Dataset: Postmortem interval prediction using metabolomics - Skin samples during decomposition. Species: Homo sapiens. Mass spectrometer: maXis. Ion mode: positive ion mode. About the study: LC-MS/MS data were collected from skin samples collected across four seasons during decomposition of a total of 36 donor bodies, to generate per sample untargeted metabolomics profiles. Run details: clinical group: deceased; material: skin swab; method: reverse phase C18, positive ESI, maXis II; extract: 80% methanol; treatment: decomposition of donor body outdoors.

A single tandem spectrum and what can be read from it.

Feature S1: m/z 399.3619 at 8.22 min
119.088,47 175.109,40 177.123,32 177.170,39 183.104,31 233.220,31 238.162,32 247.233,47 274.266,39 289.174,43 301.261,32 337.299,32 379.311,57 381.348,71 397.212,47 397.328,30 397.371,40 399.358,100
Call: Best ion formula, uncertain: C28H47O+. Much of the strong signal is not assigned to this ion.
